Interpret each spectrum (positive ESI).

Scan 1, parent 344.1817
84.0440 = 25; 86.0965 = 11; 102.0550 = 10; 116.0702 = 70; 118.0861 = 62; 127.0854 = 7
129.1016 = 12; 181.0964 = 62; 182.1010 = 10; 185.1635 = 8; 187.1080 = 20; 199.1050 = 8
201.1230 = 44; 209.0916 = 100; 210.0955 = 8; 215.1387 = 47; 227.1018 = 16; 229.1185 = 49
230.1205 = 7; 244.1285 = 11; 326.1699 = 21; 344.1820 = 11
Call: [M+H]+ of C15H25N3O6; a weak lead is Glu-Val-Pro, CC(C)C(NC(=O)C(N)CCC(=O)O)C(=O)N1CCCC1C(=O)O or something close to it. Likely class: Carboxylic acids and derivatives. Retention 0.5 min.
Peak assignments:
  84.0440 C4H6NO+
  86.0965 C5H12N+
  102.0550 C4H8NO2+
  116.0702 C5H10NO2+
  118.0861 C5H12NO2+
  127.0854 C6H11N2O+
  181.0964 C9H13N2O2+
  185.1635 C10H21N2O+
  187.1080 C8H15N2O3+
  201.1230 C9H17N2O3+
  209.0916 C10H13N2O3+
  215.1387 C10H19N2O3+
  227.1018 C10H15N2O4+
  229.1185 C10H17N2O4+
  244.1285 C10H18N3O4+
  326.1699 C15H24N3O5+ (H2O lost)
  344.1820 C15H26N3O6+ precursor
Chance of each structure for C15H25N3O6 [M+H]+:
  0.70 Glu-Val-Pro, CC(C)C(NC(=O)C(N)CCC(=O)O)C(=O)N1CCCC1C(=O)O
  0.30 none of these

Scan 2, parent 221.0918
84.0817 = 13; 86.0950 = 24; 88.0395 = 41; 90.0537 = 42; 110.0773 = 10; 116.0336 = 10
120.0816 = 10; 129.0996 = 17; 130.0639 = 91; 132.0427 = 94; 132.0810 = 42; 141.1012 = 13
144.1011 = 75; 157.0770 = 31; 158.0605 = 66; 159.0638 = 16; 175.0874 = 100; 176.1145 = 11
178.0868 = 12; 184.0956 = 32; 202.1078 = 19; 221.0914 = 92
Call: Likely formula C11H12N2O3 ([M+H]+, ion C11H13N2O3+). Retention 0.6 min.
Peak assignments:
  88.0395 C3H6NO2+
  90.0537 C3H8NO2+
  116.0336 C4H6NO3+
  130.0639 C9H8N+ (C2H5NO3 lost)
  132.0427 C8H6NO+ (C3H7NO2 lost)
  132.0810 C9H10N+ (C2H3NO3 lost)
  158.0605 C10H8NO+ (CH5NO2 lost)
  178.0868 C10H12NO2+ (HNCO lost)
  221.0914 C11H13N2O3+ precursor
Chance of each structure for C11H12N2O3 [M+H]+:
  0.43 Oxindolylalanine, NC(CC1C(=O)Nc2ccccc21)C(=O)O
  0.57 none of these

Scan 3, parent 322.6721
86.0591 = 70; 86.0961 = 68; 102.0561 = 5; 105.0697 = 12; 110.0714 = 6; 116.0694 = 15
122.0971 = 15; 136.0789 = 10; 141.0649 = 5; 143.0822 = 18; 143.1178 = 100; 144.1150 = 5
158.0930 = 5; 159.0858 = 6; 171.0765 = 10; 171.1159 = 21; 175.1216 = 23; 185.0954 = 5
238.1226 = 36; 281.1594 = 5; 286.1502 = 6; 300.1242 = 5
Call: Small ions: 122.0971 C8H12N+, 116.0694 C5H10NO2+, 105.0697 C8H9+, 86.0961 C5H12N+, 86.0591 C4H8NO+. Possible markers: 86.0961 (leucine or isoleucine immonium). Retention 0.6 min.

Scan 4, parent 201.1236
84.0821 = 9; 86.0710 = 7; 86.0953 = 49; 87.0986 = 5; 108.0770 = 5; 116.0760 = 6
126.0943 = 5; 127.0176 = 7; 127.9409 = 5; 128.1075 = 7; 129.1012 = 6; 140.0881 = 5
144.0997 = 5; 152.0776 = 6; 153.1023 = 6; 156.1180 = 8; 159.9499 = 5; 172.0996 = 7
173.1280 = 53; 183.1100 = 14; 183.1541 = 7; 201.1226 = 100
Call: Likely formula C9H16N2O3 ([M+H]+, ion C9H17N2O3+). Likely class: Carboxylic acids and derivatives. Retention 0.6 min.
Peak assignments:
  86.0953 C5H12N+
  128.1075 C7H14NO+ (C2H3NO2 lost)
  153.1023 C8H13N2O+ (CH4O2 lost)
  173.1280 C8H17N2O2+ (CO lost)
  201.1226 C9H17N2O3+ precursor
Chance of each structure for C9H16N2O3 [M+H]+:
  0.10 CC(C)CC1N=C(O)C(CO)N=C1O
  0.09 Cyclo-(Ile-Ser), CCC(C)C1NC(=O)C(CO)NC1=O
  0.03 CC(CO)CC1NC(=O)C(C)NC1=O (in silico)
  0.78 none of these

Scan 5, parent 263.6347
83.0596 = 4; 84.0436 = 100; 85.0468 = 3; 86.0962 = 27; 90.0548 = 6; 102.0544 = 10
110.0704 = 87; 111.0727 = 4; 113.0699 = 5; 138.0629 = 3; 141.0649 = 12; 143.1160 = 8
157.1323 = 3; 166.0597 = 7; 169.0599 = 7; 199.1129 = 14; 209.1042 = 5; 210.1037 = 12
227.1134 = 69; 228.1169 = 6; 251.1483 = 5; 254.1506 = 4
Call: No confident match or formula. Retention 0.7 min.

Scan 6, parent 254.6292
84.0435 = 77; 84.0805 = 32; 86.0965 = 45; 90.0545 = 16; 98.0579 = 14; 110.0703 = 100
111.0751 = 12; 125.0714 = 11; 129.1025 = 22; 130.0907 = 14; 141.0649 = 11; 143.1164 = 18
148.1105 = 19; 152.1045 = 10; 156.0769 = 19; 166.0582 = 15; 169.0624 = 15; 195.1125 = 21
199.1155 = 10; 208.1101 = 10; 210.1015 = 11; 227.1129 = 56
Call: Unassigned. Retention 0.7 min.

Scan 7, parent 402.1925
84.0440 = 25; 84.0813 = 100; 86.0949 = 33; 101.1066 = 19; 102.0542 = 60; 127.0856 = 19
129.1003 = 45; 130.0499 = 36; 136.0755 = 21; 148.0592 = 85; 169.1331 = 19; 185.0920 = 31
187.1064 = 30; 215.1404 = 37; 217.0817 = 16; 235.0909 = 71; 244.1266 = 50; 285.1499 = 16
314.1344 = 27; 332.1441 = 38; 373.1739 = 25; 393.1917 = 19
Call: Small ions: 130.0499 C5H8NO3+, 102.0542 C4H8NO2+, 101.1066 C5H13N2+, 86.0949 C5H12N+, 84.0813 C5H10N+, 84.0440 C4H6NO+. Possible markers: 86.0949 (leucine or isoleucine immonium), 84.0813 (lysine or pipecolate immonium), 84.0440 (glutamate or glutamine fragment). Retention 0.7 min.

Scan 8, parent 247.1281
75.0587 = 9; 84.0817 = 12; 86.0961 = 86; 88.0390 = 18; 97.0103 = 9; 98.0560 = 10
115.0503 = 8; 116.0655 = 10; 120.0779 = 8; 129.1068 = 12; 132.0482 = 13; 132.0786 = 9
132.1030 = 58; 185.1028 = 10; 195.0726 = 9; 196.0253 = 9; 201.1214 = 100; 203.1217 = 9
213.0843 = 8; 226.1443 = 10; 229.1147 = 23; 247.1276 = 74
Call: Likely formula C10H18N2O5 ([M+H]+, ion C10H19N2O5+). Likely class: Carboxylic acids and derivatives. Retention 0.7 min.
Peak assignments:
  86.0961 C5H12N+
  88.0390 C3H6NO2+
  115.0503 C4H7N2O2+
  201.1214 C9H17N2O3+ (CH2O2 lost)
  247.1276 C10H19N2O5+ precursor
Chance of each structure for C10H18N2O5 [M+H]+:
  0.08 beta-Aspartylleucine, CC(C)CC(NC(=O)CC(N)C(=O)O)C(=O)O
  0.07 beta-Asp-Ile, CCC(C)C(NC(=O)CC(N)C(=O)O)C(=O)O
  0.03 aspartylleucine, CC(C)CC(NC(=O)C(N)CC(=O)O)C(=O)O
  0.82 none of these

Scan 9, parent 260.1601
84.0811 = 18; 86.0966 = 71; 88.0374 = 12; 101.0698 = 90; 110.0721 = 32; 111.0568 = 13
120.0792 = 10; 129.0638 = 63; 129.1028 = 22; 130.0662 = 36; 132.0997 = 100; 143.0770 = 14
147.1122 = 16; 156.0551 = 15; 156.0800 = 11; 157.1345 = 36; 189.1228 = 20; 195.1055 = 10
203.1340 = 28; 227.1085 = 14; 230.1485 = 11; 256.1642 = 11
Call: Composition C11H22N3O4+; not identified further. A better scan would help confirm this. Retention 0.7 min.

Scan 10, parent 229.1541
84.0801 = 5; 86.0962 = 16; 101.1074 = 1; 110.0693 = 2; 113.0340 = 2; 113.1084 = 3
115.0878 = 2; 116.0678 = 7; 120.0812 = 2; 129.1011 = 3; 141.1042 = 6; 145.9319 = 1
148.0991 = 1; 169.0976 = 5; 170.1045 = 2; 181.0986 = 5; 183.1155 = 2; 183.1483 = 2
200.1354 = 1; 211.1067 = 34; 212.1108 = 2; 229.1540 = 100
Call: Likely formula C11H20N2O3 ([M+H]+, ion C11H21N2O3+). Retention 0.7 min.

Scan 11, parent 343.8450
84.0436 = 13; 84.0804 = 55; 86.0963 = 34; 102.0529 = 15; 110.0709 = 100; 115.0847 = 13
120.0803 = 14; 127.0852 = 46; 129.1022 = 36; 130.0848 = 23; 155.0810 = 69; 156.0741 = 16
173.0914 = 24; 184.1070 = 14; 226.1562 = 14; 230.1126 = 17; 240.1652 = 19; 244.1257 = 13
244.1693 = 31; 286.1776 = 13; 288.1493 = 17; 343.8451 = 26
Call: Small ions: 86.0963 C5H12N+, 84.0804 C5H10N+, 84.0436 C4H6NO+. Possible markers: 86.0963 (leucine or isoleucine immonium), 84.0804 (lysine or pipecolate immonium). Retention 0.8 min.

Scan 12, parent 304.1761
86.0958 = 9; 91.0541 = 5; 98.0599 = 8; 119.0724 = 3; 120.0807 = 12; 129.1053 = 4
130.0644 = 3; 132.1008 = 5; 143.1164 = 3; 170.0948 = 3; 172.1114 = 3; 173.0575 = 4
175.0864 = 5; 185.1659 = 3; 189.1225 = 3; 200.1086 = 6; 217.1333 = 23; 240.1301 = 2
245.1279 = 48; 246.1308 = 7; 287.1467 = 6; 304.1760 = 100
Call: [M+H]+ of C15H21N5O2; probably N=C(N)NCCCC1NC(=O)C(Cc2ccccc2)NC1=O or a near isomer. Retention 0.8 min.
Peak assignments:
  86.0958 C5H12N+
  91.0541 C7H7+
  98.0599 C5H8NO+
  130.0644 C9H8N+
  132.1008 C6H14NO2+
  143.1164 C7H15N2O+
  170.0948 C12H12N+
  172.1114 C12H14N+
  175.0864 C10H11N2O+
  217.1333 C13H17N2O+ (C2H5N3O lost)
  245.1279 C14H17N2O2+ (CH5N3 lost)
  304.1760 C15H22N5O2+ precursor
Chance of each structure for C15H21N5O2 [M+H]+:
  0.76 N=C(N)NCCCC1NC(=O)C(Cc2ccccc2)NC1=O
  0.24 none of these

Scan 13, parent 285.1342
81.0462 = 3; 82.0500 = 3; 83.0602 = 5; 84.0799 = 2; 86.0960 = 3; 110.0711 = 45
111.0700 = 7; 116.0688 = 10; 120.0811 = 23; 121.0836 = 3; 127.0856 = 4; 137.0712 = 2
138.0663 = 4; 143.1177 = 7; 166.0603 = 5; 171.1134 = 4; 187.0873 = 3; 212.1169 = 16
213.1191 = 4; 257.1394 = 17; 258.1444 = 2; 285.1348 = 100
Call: [M+H]+ of C15H16N4O2; a weak lead is CYCLO(-HIS-PHE), O=C1NC(Cc2cnc[nH]2)C(=O)NC1Cc1ccccc1 or something close to it. Likely class: Carboxylic acids and derivatives. Retention 0.8 min.
Peak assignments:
  83.0602 C4H7N2+
  84.0799 C5H10N+
  86.0960 C5H12N+
  110.0711 C5H8N3+
  127.0856 C6H11N2O+
  137.0712 C7H9N2O+
  138.0663 C6H8N3O+
  166.0603 C7H8N3O2+
  212.1169 C13H14N3+ (C2H3NO2 lost)
  257.1394 C14H17N4O+ (CO lost)
  285.1348 C15H17N4O2+ precursor
Chance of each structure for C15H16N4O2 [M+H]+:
  0.61 CYCLO(-HIS-PHE), O=C1NC(Cc2cnc[nH]2)C(=O)NC1Cc1ccccc1
  0.39 none of these

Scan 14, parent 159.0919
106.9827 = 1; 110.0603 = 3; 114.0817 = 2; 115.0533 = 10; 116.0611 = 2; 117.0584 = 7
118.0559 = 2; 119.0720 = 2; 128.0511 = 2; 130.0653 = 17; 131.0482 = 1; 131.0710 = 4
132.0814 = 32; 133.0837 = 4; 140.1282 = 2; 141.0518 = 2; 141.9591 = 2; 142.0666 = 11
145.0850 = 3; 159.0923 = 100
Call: Likely formula C10H10N2 ([M+H]+, ion C10H11N2+). A better scan would help confirm this. Retention 0.9 min.
Peak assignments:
  115.0533 C9H7+ (CH4N2 lost)
  130.0653 C9H8N+ (CH3N lost)
  132.0814 C9H10N+ (HCN lost)
  159.0923 C10H11N2+ precursor
Chance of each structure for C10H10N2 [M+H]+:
  0.31 1,2,3,4-tetrahydropyrrolo[2,3-b]indole, c1ccc2c3c([nH]c2c1)NCC3
  0.05 2-(1H-indol-3-yl)ethanimine, N=CCc1c[nH]c2ccccc12
  0.64 none of these

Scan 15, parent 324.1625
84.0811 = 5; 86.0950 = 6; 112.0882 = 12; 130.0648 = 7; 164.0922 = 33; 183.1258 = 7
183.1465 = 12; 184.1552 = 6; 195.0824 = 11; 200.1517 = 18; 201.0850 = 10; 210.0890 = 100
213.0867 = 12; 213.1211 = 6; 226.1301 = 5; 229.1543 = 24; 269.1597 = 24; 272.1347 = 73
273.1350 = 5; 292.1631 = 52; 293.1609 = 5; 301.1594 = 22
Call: Small ions: 130.0648 C9H8N+, 86.0950 C5H12N+, 84.0811 C5H10N+. Retention 0.9 min.

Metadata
Source given for the study: Homo sapiens
Mass spectrometer: maXis
Method: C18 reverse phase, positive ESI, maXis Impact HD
Extract: SPE, 100% methanol elution
Material: culture supernatant
Strain: Actinomyces odontolyticus F0309
Medium: reinforced clostridial medium
Setting: aerobic
Title: HMP cultures full set
Repository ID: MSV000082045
